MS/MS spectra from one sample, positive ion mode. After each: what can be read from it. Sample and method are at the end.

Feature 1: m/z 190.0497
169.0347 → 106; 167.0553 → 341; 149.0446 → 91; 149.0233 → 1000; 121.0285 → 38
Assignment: Tentative composition C10H8NO3+. Confidence 0.66. Observed at 509 s.
Assigned peaks: m/z 149.0233 C8H5O3+ (C2H3N lost)

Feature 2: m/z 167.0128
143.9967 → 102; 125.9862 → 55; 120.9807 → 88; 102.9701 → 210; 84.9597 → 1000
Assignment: Reads as inorganic or metal-containing ion. Confidence 0.80. Observed at 526 s.

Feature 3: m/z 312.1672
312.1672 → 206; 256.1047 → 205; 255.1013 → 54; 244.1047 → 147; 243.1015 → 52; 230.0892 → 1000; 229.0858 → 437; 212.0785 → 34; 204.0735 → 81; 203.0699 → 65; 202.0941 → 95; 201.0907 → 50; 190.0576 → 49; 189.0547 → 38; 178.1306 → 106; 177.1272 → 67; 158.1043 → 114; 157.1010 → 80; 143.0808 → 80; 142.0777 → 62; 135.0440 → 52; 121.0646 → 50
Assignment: Tentative composition C20H23O3+. What was isolated is the M+1 isotope of that ion. Observed at 541 s.

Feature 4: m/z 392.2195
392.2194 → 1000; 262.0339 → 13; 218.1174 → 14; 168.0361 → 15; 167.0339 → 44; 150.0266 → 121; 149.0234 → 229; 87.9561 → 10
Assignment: Ion C23H31NNaO3+, likely [M+Na]+ of C23H31NO3; structure open. Confidence 0.72. Observed at 545 s.
Assigned peaks: m/z 149.0234 C8H5O3+; m/z 167.0339 C9H6NNaO+•; m/z 218.1174 C13H16NO2+ (C10H15NaO lost); m/z 392.2194 precursor
Candidates for C23H31NO3 [M+Na]+, with the chance of each: O=C(C=CC=CCCCCCCc1ccc2c(c1)OCO2)N1CCCCC1 0.24; none of these 0.76

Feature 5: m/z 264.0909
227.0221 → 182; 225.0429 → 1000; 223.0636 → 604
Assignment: Reads as siloxane background ion. Confidence 0.95. Observed at 563 s.

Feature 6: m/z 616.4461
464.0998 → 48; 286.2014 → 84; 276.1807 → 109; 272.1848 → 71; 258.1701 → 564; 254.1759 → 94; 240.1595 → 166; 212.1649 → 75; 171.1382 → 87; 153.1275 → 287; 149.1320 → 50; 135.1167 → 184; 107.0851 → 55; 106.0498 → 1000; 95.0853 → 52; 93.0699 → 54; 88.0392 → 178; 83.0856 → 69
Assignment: By mass alone: 171.1382 C10H19O2+, 153.1275 C10H17O+, 149.1320 C11H17+, 135.1167 C10H15+, 107.0851 C8H11+, 106.0498 C3H8NO3+, 95.0853 C7H11+, 93.0699 C7H9+, 88.0392 C3H6NO2+, 83.0856 C6H11+. Formula: undetermined. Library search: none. Observed at 595 s.

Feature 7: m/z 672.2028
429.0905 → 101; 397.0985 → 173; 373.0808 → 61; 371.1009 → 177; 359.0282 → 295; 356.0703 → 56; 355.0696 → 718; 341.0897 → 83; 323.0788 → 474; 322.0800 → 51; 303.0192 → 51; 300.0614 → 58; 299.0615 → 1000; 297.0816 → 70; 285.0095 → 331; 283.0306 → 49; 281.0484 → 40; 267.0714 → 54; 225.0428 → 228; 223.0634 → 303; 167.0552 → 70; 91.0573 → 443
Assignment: Reads as siloxane background ion. Confidence 0.95. Observed at 617 s.

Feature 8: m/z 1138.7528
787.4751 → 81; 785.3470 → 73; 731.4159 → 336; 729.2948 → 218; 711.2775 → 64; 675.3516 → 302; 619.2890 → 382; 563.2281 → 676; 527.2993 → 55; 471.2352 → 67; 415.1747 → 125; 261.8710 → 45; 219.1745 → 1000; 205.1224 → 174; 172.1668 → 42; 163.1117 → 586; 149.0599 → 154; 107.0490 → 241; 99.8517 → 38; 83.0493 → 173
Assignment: Tentative composition C69H104NO12+. Confidence 0.55. Observed at 644 s.
Assigned peaks: m/z 83.0493 C5H7O+; m/z 107.0490 C7H7O+; m/z 149.0599 C9H9O2+; m/z 163.1117 C11H15O+; m/z 205.1224 C13H17O2+; m/z 219.1745 C15H23O+; m/z 415.1747 C23H27O7+; m/z 675.3516 C40H51O9+; m/z 731.4159 C44H59O9+; m/z 787.4751 C48H67O9+
Candidates for C69H100O12 [M+NH4]+, with the chance of each: CC(C)(C)c1cc(CCC(=O)OC(OC(=O)CCc2cc(C(C)(C)C)c(O)c(C(C)(C)C)c2)(OC(=O)CCc2cc(C(C)(C)C)c(O)c(C(C)(C)C)c2)OC(=O)CCc2cc(C(C)(C)C)c(O)c(C(C)(C)C)c2)cc(C(C)(C)C)c1O 0.11; CC(C)(C)c1cc(CCC(=O)OCC(COC(=O)CCc2cc(C(C)(C)C)c(O)c(C(C)(C)C)c2)(COC(=O)CCc2cc(C(C)(C)C)c(O)c(C(C)(C)C)c2)COC(=O)CCc2cc(C(C)(C)C)c(O)c(C(C)(C)C)c2)ccc1O 0.09; none of these 0.80

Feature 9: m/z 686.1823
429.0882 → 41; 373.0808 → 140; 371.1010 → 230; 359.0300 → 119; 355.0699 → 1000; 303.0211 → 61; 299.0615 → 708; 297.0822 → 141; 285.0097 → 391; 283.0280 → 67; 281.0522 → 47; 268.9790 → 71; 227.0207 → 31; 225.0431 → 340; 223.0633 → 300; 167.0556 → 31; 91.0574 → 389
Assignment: Reads as siloxane background ion. Confidence 0.95. Observed at 652 s.

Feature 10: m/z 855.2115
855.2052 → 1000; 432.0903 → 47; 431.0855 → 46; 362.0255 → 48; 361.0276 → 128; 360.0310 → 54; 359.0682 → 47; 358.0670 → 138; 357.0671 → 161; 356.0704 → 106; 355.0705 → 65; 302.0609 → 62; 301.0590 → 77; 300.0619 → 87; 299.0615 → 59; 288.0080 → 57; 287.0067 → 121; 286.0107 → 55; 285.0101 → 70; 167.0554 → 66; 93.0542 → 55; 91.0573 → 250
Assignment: By mass alone: 93.0542 C3H9O3+. Formula: undetermined. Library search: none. Observed at 656 s.

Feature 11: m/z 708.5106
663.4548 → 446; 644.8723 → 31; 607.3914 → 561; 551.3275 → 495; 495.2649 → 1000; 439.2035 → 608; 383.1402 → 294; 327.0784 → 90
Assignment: Ranked ion formulas (unconfirmed): C44H71NO4P+ 0.13. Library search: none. Observed at 684 s.

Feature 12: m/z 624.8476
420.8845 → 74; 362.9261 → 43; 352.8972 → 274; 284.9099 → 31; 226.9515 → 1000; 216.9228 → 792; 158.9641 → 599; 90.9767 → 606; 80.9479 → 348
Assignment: Reads as inorganic or metal-containing ion. Confidence 0.80. Observed at 824 s.

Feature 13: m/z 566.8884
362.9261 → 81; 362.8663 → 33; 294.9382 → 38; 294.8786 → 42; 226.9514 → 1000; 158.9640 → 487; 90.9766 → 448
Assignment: Reads as inorganic or metal-containing ion. Confidence 0.80. Observed at 825 s.

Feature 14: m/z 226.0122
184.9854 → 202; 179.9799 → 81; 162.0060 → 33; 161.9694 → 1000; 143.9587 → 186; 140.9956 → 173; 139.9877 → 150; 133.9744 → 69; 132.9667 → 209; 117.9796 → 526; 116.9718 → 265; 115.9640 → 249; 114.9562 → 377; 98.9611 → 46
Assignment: Reads as inorganic or metal-containing ion. Confidence 0.80. Observed at 827 s.

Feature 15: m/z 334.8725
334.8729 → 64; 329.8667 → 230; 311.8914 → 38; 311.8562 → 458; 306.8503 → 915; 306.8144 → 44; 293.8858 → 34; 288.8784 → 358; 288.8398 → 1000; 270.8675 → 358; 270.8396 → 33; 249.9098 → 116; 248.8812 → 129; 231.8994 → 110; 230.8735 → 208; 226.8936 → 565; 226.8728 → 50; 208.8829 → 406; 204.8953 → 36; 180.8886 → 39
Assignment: Reads as inorganic or metal-containing ion. Confidence 0.80. Observed at 829 s.

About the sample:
Mass spectrometer: Q Exactive
Preparation in this study: NIH natural product mixture, reversed-phase LC-MS/MS on Q Exactive in data-dependent mode, positive mode, with post-column infusion of salt solution or water; triplicate injections.
Study design: A natural product standard mixture of about 300 compounds was analysed by LC-MS/MS with post-column infusion of sodium acetate, ammonium acetate or water as control. The design tests whether adduct ion abundances respond to the infused salt, validating ion identity molecular networking.
Material: NIH natural product standard mixture
Treatment: post-column ammonium acetate
Data set: IIN - NIH Natural Products Post-Column Salt-Addition
